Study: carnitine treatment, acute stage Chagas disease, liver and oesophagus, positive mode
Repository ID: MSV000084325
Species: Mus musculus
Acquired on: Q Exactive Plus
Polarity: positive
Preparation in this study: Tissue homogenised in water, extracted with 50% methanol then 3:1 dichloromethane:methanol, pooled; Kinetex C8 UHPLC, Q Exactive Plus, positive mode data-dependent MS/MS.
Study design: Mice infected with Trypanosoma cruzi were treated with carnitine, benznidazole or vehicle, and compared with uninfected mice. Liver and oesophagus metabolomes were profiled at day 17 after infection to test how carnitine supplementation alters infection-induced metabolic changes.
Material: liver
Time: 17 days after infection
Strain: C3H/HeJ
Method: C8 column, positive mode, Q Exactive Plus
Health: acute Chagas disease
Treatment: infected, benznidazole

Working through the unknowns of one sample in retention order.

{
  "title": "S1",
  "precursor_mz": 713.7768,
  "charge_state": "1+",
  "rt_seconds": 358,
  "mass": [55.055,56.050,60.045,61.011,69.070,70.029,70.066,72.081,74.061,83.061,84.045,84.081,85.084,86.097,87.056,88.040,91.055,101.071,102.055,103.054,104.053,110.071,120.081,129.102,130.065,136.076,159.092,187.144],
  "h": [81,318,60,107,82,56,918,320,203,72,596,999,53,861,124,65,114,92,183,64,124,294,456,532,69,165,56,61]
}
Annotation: Small ions: 159.092 C10H11N2+, 130.065 C9H8N+, 120.081 C8H10N+, 110.071 C5H8N3+, 103.054 C8H7+, 102.055 C4H8NO2+, 101.071 C4H9N2O+, 91.055 C7H7+, 88.040 C3H6NO2+, 87.056 C3H7N2O+, 86.097 C5H12N+, 84.081 C5H10N+, 84.045 C4H6NO+, 83.061 C4H7N2+, 74.061 C3H8NO+, 72.081 C4H10N+, 70.066 C4H8N+, 70.029 C3H4NO+, 69.070 C5H9+, 60.045 C2H6NO+, 56.050 C3H6N+, 55.055 C4H7+. Commonly read as 120.081 (phenylalanine immonium), 110.071 (histidine immonium), 86.097 (leucine or isoleucine immonium), though other structures fit.

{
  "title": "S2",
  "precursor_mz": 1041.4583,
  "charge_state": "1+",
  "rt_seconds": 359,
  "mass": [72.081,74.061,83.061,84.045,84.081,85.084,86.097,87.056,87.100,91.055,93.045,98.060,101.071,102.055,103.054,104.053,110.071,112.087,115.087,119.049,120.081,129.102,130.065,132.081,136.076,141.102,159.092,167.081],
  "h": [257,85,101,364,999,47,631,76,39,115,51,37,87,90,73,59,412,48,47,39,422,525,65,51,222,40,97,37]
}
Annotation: Small ions: 159.092 C10H11N2+, 132.081 C9H10N+, 130.065 C9H8N+, 120.081 C8H10N+, 103.054 C8H7+, 102.055 C4H8NO2+, 101.071 C4H9N2O+, 93.045 C5H5N2+, 91.055 C7H7+, 87.056 C3H7N2O+, 86.097 C5H12N+, 84.081 C5H10N+, 84.045 C4H6NO+, 83.061 C4H7N2+, 74.061 C3H8NO+, 72.081 C4H10N+. Commonly read as 120.081 (phenylalanine immonium), 86.097 (leucine or isoleucine immonium), 84.081 (lysine or pipecolate immonium), though other structures fit.

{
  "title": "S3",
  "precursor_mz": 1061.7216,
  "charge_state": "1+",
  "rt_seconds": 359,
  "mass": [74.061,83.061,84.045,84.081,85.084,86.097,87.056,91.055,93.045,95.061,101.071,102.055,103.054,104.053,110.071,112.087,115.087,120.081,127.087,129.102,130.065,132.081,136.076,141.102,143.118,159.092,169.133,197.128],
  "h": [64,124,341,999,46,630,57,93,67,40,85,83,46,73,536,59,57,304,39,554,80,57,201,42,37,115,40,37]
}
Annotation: Small ions: 159.092 C10H11N2+, 132.081 C9H10N+, 130.065 C9H8N+, 120.081 C8H10N+, 115.087 C5H11N2O+, 102.055 C4H8NO2+, 101.071 C4H9N2O+, 93.045 C5H5N2+, 91.055 C7H7+, 87.056 C3H7N2O+, 86.097 C5H12N+, 84.081 C5H10N+, 84.045 C4H6NO+, 83.061 C4H7N2+, 74.061 C3H8NO+. Commonly read as 120.081 (phenylalanine immonium), 86.097 (leucine or isoleucine immonium), 84.081 (lysine or pipecolate immonium), though other structures fit.

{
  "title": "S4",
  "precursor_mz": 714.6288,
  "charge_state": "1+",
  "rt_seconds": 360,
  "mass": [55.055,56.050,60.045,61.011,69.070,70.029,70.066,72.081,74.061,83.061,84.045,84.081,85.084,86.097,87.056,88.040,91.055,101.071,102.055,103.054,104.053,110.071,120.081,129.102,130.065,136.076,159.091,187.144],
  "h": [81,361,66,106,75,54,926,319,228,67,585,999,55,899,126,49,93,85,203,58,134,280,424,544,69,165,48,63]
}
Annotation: Small ions: 130.065 C9H8N+, 120.081 C8H10N+, 103.054 C8H7+, 102.055 C4H8NO2+, 101.071 C4H9N2O+, 91.055 C7H7+, 87.056 C3H7N2O+, 86.097 C5H12N+, 84.081 C5H10N+, 84.045 C4H6NO+, 83.061 C4H7N2+, 74.061 C3H8NO+, 72.081 C4H10N+, 70.066 C4H8N+, 70.029 C3H4NO+, 69.070 C5H9+, 60.045 C2H6NO+, 56.050 C3H6N+, 55.055 C4H7+. Commonly read as 120.081 (phenylalanine immonium), 86.097 (leucine or isoleucine immonium), 84.081 (lysine or pipecolate immonium), though other structures fit.

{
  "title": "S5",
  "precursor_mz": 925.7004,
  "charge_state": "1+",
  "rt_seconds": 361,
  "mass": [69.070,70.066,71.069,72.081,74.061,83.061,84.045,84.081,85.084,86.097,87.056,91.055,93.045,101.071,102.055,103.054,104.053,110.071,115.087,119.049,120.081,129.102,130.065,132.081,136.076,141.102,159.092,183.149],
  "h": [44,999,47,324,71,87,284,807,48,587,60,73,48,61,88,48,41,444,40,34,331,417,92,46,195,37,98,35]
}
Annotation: Small ions: 159.092 C10H11N2+, 130.065 C9H8N+, 120.081 C8H10N+, 102.055 C4H8NO2+, 101.071 C4H9N2O+, 91.055 C7H7+, 87.056 C3H7N2O+, 86.097 C5H12N+, 84.081 C5H10N+, 84.045 C4H6NO+, 83.061 C4H7N2+, 74.061 C3H8NO+, 72.081 C4H10N+, 70.066 C4H8N+. Commonly read as 120.081 (phenylalanine immonium), 86.097 (leucine or isoleucine immonium), 84.081 (lysine or pipecolate immonium), though other structures fit.

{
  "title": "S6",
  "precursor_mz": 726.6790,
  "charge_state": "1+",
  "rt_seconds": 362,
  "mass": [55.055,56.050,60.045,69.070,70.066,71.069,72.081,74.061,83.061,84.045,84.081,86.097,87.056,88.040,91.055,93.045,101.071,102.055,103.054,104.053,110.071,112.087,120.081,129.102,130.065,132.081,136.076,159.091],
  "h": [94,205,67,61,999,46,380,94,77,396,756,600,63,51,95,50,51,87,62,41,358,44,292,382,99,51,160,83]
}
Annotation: Small ions: 159.091 C10H11N2+, 132.081 C9H10N+, 130.065 C9H8N+, 120.081 C8H10N+, 110.071 C5H8N3+, 103.054 C8H7+, 102.055 C4H8NO2+, 101.071 C4H9N2O+, 93.045 C5H5N2+, 91.055 C7H7+, 88.040 C3H6NO2+, 87.056 C3H7N2O+, 86.097 C5H12N+, 84.081 C5H10N+, 84.045 C4H6NO+, 83.061 C4H7N2+, 74.061 C3H8NO+, 72.081 C4H10N+, 70.066 C4H8N+, 69.070 C5H9+, 60.045 C2H6NO+, 56.050 C3H6N+, 55.055 C4H7+. Commonly read as 120.081 (phenylalanine immonium), 110.071 (histidine immonium), 86.097 (leucine or isoleucine immonium), though other structures fit. Tentative formulas, best first: C48H88NO3+ 0.14.

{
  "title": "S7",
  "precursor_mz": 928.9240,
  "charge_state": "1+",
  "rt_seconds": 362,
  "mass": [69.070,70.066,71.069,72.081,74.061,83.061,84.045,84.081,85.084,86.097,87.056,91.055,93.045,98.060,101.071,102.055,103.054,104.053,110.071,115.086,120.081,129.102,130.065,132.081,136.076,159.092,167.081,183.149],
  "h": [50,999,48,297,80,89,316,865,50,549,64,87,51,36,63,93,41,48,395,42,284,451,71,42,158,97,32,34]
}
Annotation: Small ions: 159.092 C10H11N2+, 130.065 C9H8N+, 120.081 C8H10N+, 110.071 C5H8N3+, 102.055 C4H8NO2+, 101.071 C4H9N2O+, 93.045 C5H5N2+, 91.055 C7H7+, 87.056 C3H7N2O+, 86.097 C5H12N+, 84.081 C5H10N+, 84.045 C4H6NO+, 83.061 C4H7N2+, 74.061 C3H8NO+, 72.081 C4H10N+, 70.066 C4H8N+, 69.070 C5H9+. Commonly read as 120.081 (phenylalanine immonium), 110.071 (histidine immonium), 86.097 (leucine or isoleucine immonium), though other structures fit.

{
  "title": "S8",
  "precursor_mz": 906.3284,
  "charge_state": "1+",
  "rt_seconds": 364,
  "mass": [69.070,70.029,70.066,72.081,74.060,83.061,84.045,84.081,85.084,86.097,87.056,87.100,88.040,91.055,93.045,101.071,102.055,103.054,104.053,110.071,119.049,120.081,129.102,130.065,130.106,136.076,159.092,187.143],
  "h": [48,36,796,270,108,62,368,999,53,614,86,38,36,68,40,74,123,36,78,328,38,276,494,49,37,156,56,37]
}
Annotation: Small ions: 159.092 C10H11N2+, 120.081 C8H10N+, 110.071 C5H8N3+, 102.055 C4H8NO2+, 101.071 C4H9N2O+, 91.055 C7H7+, 87.056 C3H7N2O+, 86.097 C5H12N+, 84.081 C5H10N+, 84.045 C4H6NO+, 83.061 C4H7N2+, 74.060 C3H8NO+, 72.081 C4H10N+, 70.066 C4H8N+. Commonly read as 120.081 (phenylalanine immonium), 110.071 (histidine immonium), 86.097 (leucine or isoleucine immonium), though other structures fit.

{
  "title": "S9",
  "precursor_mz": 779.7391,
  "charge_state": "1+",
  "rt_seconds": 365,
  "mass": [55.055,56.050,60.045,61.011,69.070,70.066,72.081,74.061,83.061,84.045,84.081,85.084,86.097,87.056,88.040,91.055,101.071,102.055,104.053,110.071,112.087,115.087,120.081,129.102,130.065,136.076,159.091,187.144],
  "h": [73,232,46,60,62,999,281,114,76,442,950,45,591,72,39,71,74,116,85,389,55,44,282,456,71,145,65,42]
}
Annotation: Small ions: 130.065 C9H8N+, 120.081 C8H10N+, 110.071 C5H8N3+, 102.055 C4H8NO2+, 101.071 C4H9N2O+, 91.055 C7H7+, 87.056 C3H7N2O+, 86.097 C5H12N+, 84.081 C5H10N+, 84.045 C4H6NO+, 83.061 C4H7N2+, 74.061 C3H8NO+, 72.081 C4H10N+, 70.066 C4H8N+, 69.070 C5H9+, 56.050 C3H6N+, 55.055 C4H7+. Commonly read as 120.081 (phenylalanine immonium), 110.071 (histidine immonium), 86.097 (leucine or isoleucine immonium), though other structures fit.

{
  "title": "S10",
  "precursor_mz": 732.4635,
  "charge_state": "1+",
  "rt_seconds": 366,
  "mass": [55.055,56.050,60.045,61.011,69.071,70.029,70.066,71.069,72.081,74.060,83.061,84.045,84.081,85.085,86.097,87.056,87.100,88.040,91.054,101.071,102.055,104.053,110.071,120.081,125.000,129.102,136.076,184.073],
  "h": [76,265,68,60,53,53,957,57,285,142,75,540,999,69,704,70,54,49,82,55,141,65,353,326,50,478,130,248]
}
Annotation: Small ions: 120.081 C8H10N+, 110.071 C5H8N3+, 102.055 C4H8NO2+, 101.071 C4H9N2O+, 91.054 C7H7+, 87.056 C3H7N2O+, 86.097 C5H12N+, 84.081 C5H10N+, 84.045 C4H6NO+, 83.061 C4H7N2+, 74.060 C3H8NO+, 72.081 C4H10N+, 70.066 C4H8N+, 70.029 C3H4NO+, 69.071 C5H9+, 60.045 C2H6NO+, 56.050 C3H6N+, 55.055 C4H7+. Commonly read as 120.081 (phenylalanine immonium), 110.071 (histidine immonium), 84.081 (lysine or pipecolate immonium), though other structures fit.

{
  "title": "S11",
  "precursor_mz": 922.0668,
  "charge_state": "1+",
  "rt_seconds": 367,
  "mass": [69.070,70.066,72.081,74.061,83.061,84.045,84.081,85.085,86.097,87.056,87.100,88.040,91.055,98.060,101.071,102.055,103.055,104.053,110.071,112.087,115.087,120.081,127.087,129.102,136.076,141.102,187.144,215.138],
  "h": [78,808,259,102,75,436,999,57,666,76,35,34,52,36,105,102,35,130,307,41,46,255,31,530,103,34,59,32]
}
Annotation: Small ions: 120.081 C8H10N+, 110.071 C5H8N3+, 102.055 C4H8NO2+, 101.071 C4H9N2O+, 91.055 C7H7+, 87.056 C3H7N2O+, 86.097 C5H12N+, 84.081 C5H10N+, 84.045 C4H6NO+, 83.061 C4H7N2+, 74.061 C3H8NO+, 72.081 C4H10N+, 70.066 C4H8N+, 69.070 C5H9+. Commonly read as 120.081 (phenylalanine immonium), 110.071 (histidine immonium), 86.097 (leucine or isoleucine immonium), though other structures fit.

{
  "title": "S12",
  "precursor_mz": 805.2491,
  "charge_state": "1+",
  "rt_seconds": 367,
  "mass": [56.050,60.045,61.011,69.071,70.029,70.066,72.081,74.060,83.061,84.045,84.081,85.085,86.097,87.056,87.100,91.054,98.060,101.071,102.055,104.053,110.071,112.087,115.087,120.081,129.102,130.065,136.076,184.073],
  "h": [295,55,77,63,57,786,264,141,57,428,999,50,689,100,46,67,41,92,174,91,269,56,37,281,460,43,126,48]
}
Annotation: Small ions: 120.081 C8H10N+, 110.071 C5H8N3+, 102.055 C4H8NO2+, 101.071 C4H9N2O+, 91.054 C7H7+, 87.056 C3H7N2O+, 86.097 C5H12N+, 84.081 C5H10N+, 84.045 C4H6NO+, 83.061 C4H7N2+, 74.060 C3H8NO+, 72.081 C4H10N+, 70.066 C4H8N+, 70.029 C3H4NO+, 69.071 C5H9+, 60.045 C2H6NO+, 56.050 C3H6N+. Commonly read as 120.081 (phenylalanine immonium), 110.071 (histidine immonium), 84.081 (lysine or pipecolate immonium), though other structures fit.

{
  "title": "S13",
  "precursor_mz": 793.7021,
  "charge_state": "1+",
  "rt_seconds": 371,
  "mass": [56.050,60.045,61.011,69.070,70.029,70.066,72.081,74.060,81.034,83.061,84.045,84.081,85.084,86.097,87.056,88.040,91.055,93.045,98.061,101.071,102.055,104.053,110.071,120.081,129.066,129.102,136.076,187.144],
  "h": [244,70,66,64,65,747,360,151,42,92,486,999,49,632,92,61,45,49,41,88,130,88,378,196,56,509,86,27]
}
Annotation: Small ions: 136.076 C8H10NO+, 129.066 C5H9N2O2+, 120.081 C8H10N+, 110.071 C5H8N3+, 102.055 C4H8NO2+, 101.071 C4H9N2O+, 88.040 C3H6NO2+, 87.056 C3H7N2O+, 86.097 C5H12N+, 84.081 C5H10N+, 84.045 C4H6NO+, 83.061 C4H7N2+, 74.060 C3H8NO+, 72.081 C4H10N+, 70.066 C4H8N+, 70.029 C3H4NO+, 69.070 C5H9+, 60.045 C2H6NO+, 56.050 C3H6N+. Commonly read as 120.081 (phenylalanine immonium), 110.071 (histidine immonium), 86.097 (leucine or isoleucine immonium), though other structures fit.

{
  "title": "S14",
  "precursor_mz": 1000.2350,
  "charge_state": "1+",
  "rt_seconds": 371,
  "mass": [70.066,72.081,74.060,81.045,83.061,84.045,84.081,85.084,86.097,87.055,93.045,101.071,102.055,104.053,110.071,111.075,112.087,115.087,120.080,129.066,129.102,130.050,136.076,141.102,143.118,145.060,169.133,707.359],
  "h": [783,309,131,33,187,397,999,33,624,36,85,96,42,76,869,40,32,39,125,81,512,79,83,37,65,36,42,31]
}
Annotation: Small ions: 130.050 C5H8NO3+, 129.066 C5H9N2O2+, 120.080 C8H10N+, 110.071 C5H8N3+, 101.071 C4H9N2O+, 93.045 C5H5N2+, 86.097 C5H12N+, 84.081 C5H10N+, 84.045 C4H6NO+, 83.061 C4H7N2+, 74.060 C3H8NO+, 72.081 C4H10N+, 70.066 C4H8N+. Commonly read as 110.071 (histidine immonium), 86.097 (leucine or isoleucine immonium), 84.081 (lysine or pipecolate immonium), though other structures fit.

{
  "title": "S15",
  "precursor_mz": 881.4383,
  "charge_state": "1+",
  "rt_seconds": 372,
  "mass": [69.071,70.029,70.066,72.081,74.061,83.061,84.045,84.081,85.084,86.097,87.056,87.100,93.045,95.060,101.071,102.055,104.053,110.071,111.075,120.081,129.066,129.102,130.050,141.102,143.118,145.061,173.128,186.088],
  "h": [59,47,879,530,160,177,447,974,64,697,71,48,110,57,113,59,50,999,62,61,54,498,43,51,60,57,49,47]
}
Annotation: Small ions: 145.061 C5H9N2O3+, 129.066 C5H9N2O2+, 120.081 C8H10N+, 110.071 C5H8N3+, 102.055 C4H8NO2+, 101.071 C4H9N2O+, 95.060 C5H7N2+, 93.045 C5H5N2+, 87.056 C3H7N2O+, 86.097 C5H12N+, 84.081 C5H10N+, 84.045 C4H6NO+, 83.061 C4H7N2+, 74.061 C3H8NO+, 72.081 C4H10N+, 70.066 C4H8N+, 69.071 C5H9+. Commonly read as 110.071 (histidine immonium), 86.097 (leucine or isoleucine immonium), 84.081 (lysine or pipecolate immonium), though other structures fit.

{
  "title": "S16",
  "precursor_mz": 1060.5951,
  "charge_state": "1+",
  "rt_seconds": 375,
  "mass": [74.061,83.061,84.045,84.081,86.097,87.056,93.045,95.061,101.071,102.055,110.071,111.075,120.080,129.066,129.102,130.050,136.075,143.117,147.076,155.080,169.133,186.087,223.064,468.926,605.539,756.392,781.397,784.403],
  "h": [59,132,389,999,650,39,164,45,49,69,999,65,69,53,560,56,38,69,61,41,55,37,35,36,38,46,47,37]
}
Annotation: Small ions: 147.076 C5H11N2O3+, 130.050 C5H8NO3+, 129.066 C5H9N2O2+, 120.080 C8H10N+, 110.071 C5H8N3+, 102.055 C4H8NO2+, 93.045 C5H5N2+, 86.097 C5H12N+, 84.081 C5H10N+, 84.045 C4H6NO+, 83.061 C4H7N2+, 74.061 C3H8NO+. Commonly read as 110.071 (histidine immonium), 86.097 (leucine or isoleucine immonium), 84.081 (lysine or pipecolate immonium), though other structures fit.

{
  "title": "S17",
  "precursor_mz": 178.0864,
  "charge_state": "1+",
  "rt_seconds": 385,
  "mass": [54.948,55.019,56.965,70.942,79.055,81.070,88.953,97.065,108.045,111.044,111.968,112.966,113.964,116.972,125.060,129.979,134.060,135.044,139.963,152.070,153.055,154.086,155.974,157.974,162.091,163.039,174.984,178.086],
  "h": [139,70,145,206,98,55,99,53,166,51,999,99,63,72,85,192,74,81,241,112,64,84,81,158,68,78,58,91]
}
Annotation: Tentative composition C10H12NO2+. A better scan would help confirm this. Some main peaks are unassigned, so the spectrum may be mixed.

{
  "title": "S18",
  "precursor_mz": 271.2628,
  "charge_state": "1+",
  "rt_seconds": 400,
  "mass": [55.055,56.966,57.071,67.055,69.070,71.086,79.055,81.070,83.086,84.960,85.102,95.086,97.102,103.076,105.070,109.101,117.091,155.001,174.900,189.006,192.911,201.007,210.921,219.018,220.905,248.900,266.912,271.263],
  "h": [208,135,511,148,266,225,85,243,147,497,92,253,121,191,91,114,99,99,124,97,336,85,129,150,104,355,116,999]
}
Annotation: Small ions: 97.102 C7H13+, 85.102 C6H13+, 83.086 C6H11+, 71.086 C5H11+, 69.070 C5H9+, 67.055 C5H7+, 57.071 C4H9+, 55.055 C4H7+.
